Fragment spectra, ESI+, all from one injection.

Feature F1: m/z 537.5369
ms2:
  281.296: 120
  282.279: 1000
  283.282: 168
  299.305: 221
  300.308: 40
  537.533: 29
[M+H]+ of C34H68N2O2; a weak lead is N-[2-(hexadecanoylamino)ethyl]hexadecanamide, CCCCCCCCCCCCCCCC(=O)NCCNC(=O)CCCCCCCCCCCCCCC or something close to it. Class: Fatty Acyls. RT 717 s.
Chance of each structure for C34H68N2O2 [M+H]+: N-[2-(hexadecanoylamino)ethyl]hexadecanamide, CCCCCCCCCCCCCCCC(=O)NCCNC(=O)CCCCCCCCCCCCCCC 0.53; something else 0.47
Assigned peaks: 537.533 = C34H69N2O2+ precursor; 299.305 = C18H39N2O+; 282.279 = C18H36NO+; 281.296 = C18H37N2+

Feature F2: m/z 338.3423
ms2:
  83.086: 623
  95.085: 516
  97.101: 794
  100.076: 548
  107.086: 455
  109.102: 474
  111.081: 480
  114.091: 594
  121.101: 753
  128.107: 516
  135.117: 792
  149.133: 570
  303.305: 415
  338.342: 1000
Ion C22H44NO+, likely [M+H]+ of C22H43NO; structure open. Class: Fatty Acyls. RT 625 s.
Assigned peaks: 338.342 = C22H44NO+ precursor; 303.305 = C22H39+ (H2O + NH3 lost); 149.133 = C11H17+ (C11H27NO lost); 135.117 = C10H15+; 128.107 = C7H14NO+; 121.101 = C9H13+; 114.091 = C6H12NO+; 111.081 = C7H11O+; 109.102 = C8H13+; 107.086 = C8H11+; 100.076 = C5H10NO+; 97.101 = C7H13+; 95.085 = C7H11+; 83.086 = C6H11+

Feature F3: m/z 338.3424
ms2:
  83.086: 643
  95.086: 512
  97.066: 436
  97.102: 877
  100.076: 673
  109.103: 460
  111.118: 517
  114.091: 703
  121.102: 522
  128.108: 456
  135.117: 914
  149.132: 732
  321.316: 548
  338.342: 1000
Ion C22H44NO+, likely [M+H]+ of C22H43NO; structure open. Class: Fatty Acyls. RT 545 s.
Assigned peaks: 338.342 = C22H44NO+ precursor; 321.316 = C22H41O+ (NH3 lost); 149.132 = C11H17+ (C11H27NO lost); 135.117 = C10H15+; 128.108 = C7H14NO+; 121.102 = C9H13+; 114.091 = C6H12NO+; 100.076 = C5H10NO+; 97.102 = C7H13+; 97.066 = C6H9O+; 95.086 = C7H11+; 83.086 = C6H11+

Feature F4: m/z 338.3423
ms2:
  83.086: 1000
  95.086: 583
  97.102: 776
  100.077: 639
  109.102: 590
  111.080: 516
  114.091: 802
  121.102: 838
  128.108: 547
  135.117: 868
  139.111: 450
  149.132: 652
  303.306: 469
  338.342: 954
Ion C22H44NO+, likely [M+H]+ of C22H43NO; structure open. Class: Fatty Acyls. RT 555 s.
Assigned peaks: 338.342 = C22H44NO+ precursor; 303.306 = C22H39+ (H2O + NH3 lost); 149.132 = C11H17+ (C11H27NO lost); 139.111 = C9H15O+ (C13H29N lost); 135.117 = C10H15+; 121.102 = C9H13+; 114.091 = C6H12NO+; 111.080 = C7H11O+; 109.102 = C8H13+; 97.102 = C7H13+; 95.086 = C7H11+; 83.086 = C6H11+

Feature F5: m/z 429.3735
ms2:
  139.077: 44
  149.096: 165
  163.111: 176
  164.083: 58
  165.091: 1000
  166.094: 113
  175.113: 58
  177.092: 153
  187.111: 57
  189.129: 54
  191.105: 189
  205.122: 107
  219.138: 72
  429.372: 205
Ion C29H49O2+, likely [M+H]+ of C29H48O2; structure open. Class: Prenol lipids. RT 792 s.
Chance of each structure for C29H48O2 [M+H]+: C=C(C)CCCC(C)CCCC(C)CCCC1(C)CCc2c(C)c(O)c(C)c(C)c2O1 0.30; C=C(C)C(CCC(C)CCCC(C)C)CCC1(C)CCc2c(C)c(O)c(C)c(C)c2O1 0.03; something else 0.67
Assigned peaks: 429.372 = C29H49O2+ precursor; 219.138 = C14H19O2+; 205.122 = C13H17O2+; 187.111 = C13H15O+; 177.092 = C11H13O2+; 175.113 = C12H15O+; 165.091 = C10H13O2+; 163.111 = C11H15O+; 149.096 = C10H13O+

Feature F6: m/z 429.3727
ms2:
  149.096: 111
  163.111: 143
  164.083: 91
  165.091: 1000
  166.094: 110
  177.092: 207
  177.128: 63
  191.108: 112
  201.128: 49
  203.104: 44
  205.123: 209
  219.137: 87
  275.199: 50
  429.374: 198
Ion C29H49O2+, likely [M+H]+ of C29H48O2; structure open. Class: Prenol lipids. RT 573 s.
Chance of each structure for C29H48O2 [M+H]+: C=C(C)CCCC(C)CCCC(C)CCCC1(C)CCc2c(C)c(O)c(C)c(C)c2O1 0.30; C=C(C)C(CCC(C)CCCC(C)C)CCC1(C)CCc2c(C)c(O)c(C)c(C)c2O1 0.03; something else 0.67
Assigned peaks: 429.374 = C29H49O2+ precursor; 219.137 = C14H19O2+; 201.128 = C14H17O+; 177.128 = C12H17O+; 177.092 = C11H13O2+; 165.091 = C10H13O2+; 163.111 = C11H15O+; 149.096 = C10H13O+

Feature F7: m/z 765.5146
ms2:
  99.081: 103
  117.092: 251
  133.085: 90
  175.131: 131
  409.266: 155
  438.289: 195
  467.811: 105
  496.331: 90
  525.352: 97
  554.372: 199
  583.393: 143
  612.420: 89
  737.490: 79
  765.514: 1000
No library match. Formula: undetermined. Fragments with one fitting formula: 117.092 C6H13O2+, 99.081 C6H11O+. RT 677 s.

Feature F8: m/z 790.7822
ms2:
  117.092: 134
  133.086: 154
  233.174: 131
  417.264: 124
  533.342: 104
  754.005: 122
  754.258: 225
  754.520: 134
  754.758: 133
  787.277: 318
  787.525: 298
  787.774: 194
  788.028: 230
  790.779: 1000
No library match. Formula: undetermined. Precursor loses 2 H2O to 754.758. Fragments with one fitting formula: 133.086 C6H13O3+. RT 692 s.

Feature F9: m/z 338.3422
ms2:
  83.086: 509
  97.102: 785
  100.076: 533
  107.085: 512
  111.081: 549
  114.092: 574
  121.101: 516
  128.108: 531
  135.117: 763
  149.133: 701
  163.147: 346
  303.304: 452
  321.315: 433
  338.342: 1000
Ion C22H44NO+, likely [M+H]+ of C22H43NO; structure open. Class: Fatty Acyls. RT 593 s.
Assigned peaks: 338.342 = C22H44NO+ precursor; 321.315 = C22H41O+ (NH3 lost); 303.304 = C22H39+ (H2O + NH3 lost); 135.117 = C10H15+; 128.108 = C7H14NO+; 121.101 = C9H13+; 114.092 = C6H12NO+; 111.081 = C7H11O+; 107.085 = C8H11+; 100.076 = C5H10NO+; 97.102 = C7H13+; 83.086 = C6H11+

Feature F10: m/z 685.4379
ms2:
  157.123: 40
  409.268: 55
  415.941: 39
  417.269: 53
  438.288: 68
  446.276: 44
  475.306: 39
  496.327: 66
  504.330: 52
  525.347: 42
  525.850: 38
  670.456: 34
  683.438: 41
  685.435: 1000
Ion formula probably C42H63NaO4P+. Another ion of the same compound would help confirm this. RT 709 s.

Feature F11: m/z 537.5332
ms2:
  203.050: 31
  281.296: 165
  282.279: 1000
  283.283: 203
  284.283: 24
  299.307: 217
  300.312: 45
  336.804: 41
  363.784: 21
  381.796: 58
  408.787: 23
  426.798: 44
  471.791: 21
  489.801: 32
[M+H]+ of C34H68N2O2; a weak lead is N-[2-(hexadecanoylamino)ethyl]hexadecanamide, CCCCCCCCCCCCCCCC(=O)NCCNC(=O)CCCCCCCCCCCCCCC or something close to it. Class: Fatty Acyls. RT 650 s.
Chance of each structure for C34H68N2O2 [M+H]+: N-[2-(hexadecanoylamino)ethyl]hexadecanamide, CCCCCCCCCCCCCCCC(=O)NCCNC(=O)CCCCCCCCCCCCCCC 0.57; something else 0.43
Assigned peaks: 299.307 = C18H39N2O+; 282.279 = C18H36NO+; 281.296 = C18H37N2+

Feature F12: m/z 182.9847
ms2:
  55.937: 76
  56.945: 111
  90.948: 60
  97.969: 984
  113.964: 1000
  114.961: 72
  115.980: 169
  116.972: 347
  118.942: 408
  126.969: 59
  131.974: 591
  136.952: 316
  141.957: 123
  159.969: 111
Likely inorganic or metal-containing ion. RT 802 s.

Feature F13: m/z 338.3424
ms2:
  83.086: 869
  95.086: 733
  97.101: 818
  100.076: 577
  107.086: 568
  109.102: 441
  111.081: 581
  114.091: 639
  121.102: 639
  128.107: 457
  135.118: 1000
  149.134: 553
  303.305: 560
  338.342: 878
Ion C22H44NO+, likely [M+H]+ of C22H43NO; structure open. Class: Fatty Acyls. RT 658 s.
Assigned peaks: 338.342 = C22H44NO+ precursor; 303.305 = C22H39+ (H2O + NH3 lost); 135.118 = C10H15+; 128.107 = C7H14NO+; 121.102 = C9H13+; 114.091 = C6H12NO+; 111.081 = C7H11O+; 109.102 = C8H13+; 107.086 = C8H11+; 100.076 = C5H10NO+; 97.101 = C7H13+; 95.086 = C7H11+; 83.086 = C6H11+

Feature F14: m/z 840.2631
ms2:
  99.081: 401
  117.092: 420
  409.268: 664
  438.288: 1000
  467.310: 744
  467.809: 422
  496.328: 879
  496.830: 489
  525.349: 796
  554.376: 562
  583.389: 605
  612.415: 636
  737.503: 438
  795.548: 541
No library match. Formula: undetermined. Fragments with one fitting formula: 117.092 C6H13O2+, 99.081 C6H11O+. RT 696 s.

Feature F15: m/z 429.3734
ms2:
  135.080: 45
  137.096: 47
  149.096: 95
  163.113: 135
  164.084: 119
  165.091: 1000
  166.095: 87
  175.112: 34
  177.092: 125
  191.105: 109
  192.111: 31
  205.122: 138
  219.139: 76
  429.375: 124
Ion C29H49O2+, likely [M+H]+ of C29H48O2; structure open. Class: Prenol lipids. RT 632 s.
Chance of each structure for C29H48O2 [M+H]+: C=C(C)CCCC(C)CCCC(C)CCCC1(C)CCc2c(C)c(O)c(C)c(C)c2O1 0.30; C=C(C)C(CCC(C)CCCC(C)C)CCC1(C)CCc2c(C)c(O)c(C)c(C)c2O1 0.03; something else 0.67
Assigned peaks: 429.375 = C29H49O2+ precursor; 219.139 = C14H19O2+; 205.122 = C13H17O2+; 177.092 = C11H13O2+; 165.091 = C10H13O2+; 164.084 = C10H12O2+•; 149.096 = C10H13O+; 137.096 = C9H13O+; 135.080 = C9H11O+

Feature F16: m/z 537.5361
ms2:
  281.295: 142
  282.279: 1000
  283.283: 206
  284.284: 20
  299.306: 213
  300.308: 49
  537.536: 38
[M+H]+ of C34H68N2O2; a weak lead is N-[2-(hexadecanoylamino)ethyl]hexadecanamide, CCCCCCCCCCCCCCCC(=O)NCCNC(=O)CCCCCCCCCCCCCCC or something close to it. Class: Fatty Acyls. RT 655 s.
Chance of each structure for C34H68N2O2 [M+H]+: N-[2-(hexadecanoylamino)ethyl]hexadecanamide, CCCCCCCCCCCCCCCC(=O)NCCNC(=O)CCCCCCCCCCCCCCC 0.40; something else 0.60
Assigned peaks: 537.536 = C34H69N2O2+ precursor; 299.306 = C18H39N2O+; 282.279 = C18H36NO+; 281.295 = C18H37N2+

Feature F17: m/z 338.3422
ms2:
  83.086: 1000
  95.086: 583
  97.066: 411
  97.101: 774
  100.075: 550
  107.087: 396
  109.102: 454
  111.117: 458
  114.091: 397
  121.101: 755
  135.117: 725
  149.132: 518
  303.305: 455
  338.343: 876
Ion C22H44NO+, likely [M+H]+ of C22H43NO; structure open. Class: Fatty Acyls. RT 562 s.
Assigned peaks: 338.343 = C22H44NO+ precursor; 303.305 = C22H39+ (H2O + NH3 lost); 149.132 = C11H17+ (C11H27NO lost); 135.117 = C10H15+; 121.101 = C9H13+; 114.091 = C6H12NO+; 111.117 = C8H15+; 109.102 = C8H13+; 100.075 = C5H10NO+; 97.101 = C7H13+; 97.066 = C6H9O+; 95.086 = C7H11+; 83.086 = C6H11+

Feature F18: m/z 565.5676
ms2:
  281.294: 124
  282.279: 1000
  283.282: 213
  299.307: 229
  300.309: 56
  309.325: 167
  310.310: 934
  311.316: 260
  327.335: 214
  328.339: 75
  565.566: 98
[M+H]+ of C36H72N2O2; a weak lead is N-[2-(hexadecanoylamino)ethyl]octadecanamide, CCCCCCCCCCCCCCCCCC(=O)NCCNC(=O)CCCCCCCCCCCCCCC or something close to it. Class: Fatty Acyls. RT 670 s.
Chance of each structure for C36H72N2O2 [M+H]+: N-[2-(hexadecanoylamino)ethyl]octadecanamide, CCCCCCCCCCCCCCCCCC(=O)NCCNC(=O)CCCCCCCCCCCCCCC 0.43; something else 0.57
Assigned peaks: 565.566 = C36H73N2O2+ precursor; 310.310 = C20H40NO+; 309.325 = C20H41N2+; 299.307 = C18H39N2O+; 282.279 = C18H36NO+; 281.294 = C18H37N2+

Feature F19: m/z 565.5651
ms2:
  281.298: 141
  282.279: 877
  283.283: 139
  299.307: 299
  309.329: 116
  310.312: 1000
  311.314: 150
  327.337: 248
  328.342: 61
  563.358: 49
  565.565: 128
Ion formula probably C36H73N2O2+. This spectrum alone may not be enough to confirm it. RT 783 s.
Chance of each structure for C36H72N2O2 [M+H]+: N-[2-(hexadecanoylamino)ethyl]octadecanamide, CCCCCCCCCCCCCCCCCC(=O)NCCNC(=O)CCCCCCCCCCCCCCC 0.10; CCCCCCCCCCCCCCCC(=O)NCCN(CC)C(=O)CCCCCCCCCCCCCCC (in silico) 0.04; something else 0.86
Assigned peaks: 565.565 = C36H73N2O2+ precursor; 327.337 = C20H43N2O+; 310.312 = C20H40NO+; 282.279 = C18H36NO+

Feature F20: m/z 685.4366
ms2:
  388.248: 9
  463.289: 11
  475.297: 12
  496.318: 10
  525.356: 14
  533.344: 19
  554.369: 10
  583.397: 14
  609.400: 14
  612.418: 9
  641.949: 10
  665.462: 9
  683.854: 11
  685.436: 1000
Ion formula probably C42H63NaO4P+. Another ion of the same compound would help confirm this. RT 707 s.

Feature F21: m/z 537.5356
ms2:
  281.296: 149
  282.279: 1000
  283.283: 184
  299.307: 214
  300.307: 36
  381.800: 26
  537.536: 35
[M+H]+ of C34H68N2O2; a weak lead is N-[2-(hexadecanoylamino)ethyl]hexadecanamide, CCCCCCCCCCCCCCCC(=O)NCCNC(=O)CCCCCCCCCCCCCCC or something close to it. Class: Fatty Acyls. RT 652 s.
Chance of each structure for C34H68N2O2 [M+H]+: N-[2-(hexadecanoylamino)ethyl]hexadecanamide, CCCCCCCCCCCCCCCC(=O)NCCNC(=O)CCCCCCCCCCCCCCC 0.57; something else 0.43
Assigned peaks: 537.536 = C34H69N2O2+ precursor; 299.307 = C18H39N2O+; 282.279 = C18H36NO+; 281.296 = C18H37N2+

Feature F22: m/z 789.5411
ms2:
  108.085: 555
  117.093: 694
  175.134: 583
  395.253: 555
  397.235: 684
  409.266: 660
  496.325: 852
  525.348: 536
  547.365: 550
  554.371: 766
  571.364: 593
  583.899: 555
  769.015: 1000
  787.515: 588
Ion formula probably C44H79NaO8P+. Another ion of the same compound would help confirm this. RT 717 s.

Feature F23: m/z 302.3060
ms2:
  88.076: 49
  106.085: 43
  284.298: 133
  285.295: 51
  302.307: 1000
The ion is C18H40NO2+. This scan alone may not settle the call. RT 384 s.

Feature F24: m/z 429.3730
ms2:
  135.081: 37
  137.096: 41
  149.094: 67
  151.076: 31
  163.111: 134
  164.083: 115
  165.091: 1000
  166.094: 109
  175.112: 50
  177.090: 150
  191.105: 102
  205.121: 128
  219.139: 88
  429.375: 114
Ion C29H49O2+, likely [M+H]+ of C29H48O2; structure open. Class: Prenol lipids. RT 599 s.
Chance of each structure for C29H48O2 [M+H]+: C=C(C)CCCC(C)CCCC(C)CCCC1(C)CCc2c(C)c(O)c(C)c(C)c2O1 0.30; C=C(C)C(CCC(C)CCCC(C)C)CCC1(C)CCc2c(C)c(O)c(C)c(C)c2O1 0.03; something else 0.67
Assigned peaks: 429.375 = C29H49O2+ precursor; 205.121 = C13H17O2+; 177.090 = C11H13O2+; 175.112 = C12H15O+; 165.091 = C10H13O2+; 164.083 = C10H12O2+•; 163.111 = C11H15O+; 137.096 = C9H13O+

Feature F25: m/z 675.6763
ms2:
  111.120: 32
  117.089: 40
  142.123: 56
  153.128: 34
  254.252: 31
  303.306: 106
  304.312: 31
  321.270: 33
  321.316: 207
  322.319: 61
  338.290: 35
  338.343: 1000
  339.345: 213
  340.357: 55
The ion is C44H87N2O2+. This scan alone may not settle the call. RT 642 s.
Assigned peaks: 340.357 = C22H46NO+; 338.343 = C22H44NO+; 321.316 = C22H41O+; 142.123 = C8H16NO+

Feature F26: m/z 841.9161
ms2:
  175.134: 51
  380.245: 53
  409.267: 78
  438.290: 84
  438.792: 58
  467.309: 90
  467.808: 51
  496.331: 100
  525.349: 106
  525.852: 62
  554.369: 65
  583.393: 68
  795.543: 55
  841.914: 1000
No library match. Formula: undetermined. RT 693 s.

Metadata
Instrument: maXis
Run type: blank
Method: no injection blank
Study: GFOP - Food - Plate15 grain
Keywords: Global FoodOmics, GFOP, food, grain, metabolome, microbiome
MassIVE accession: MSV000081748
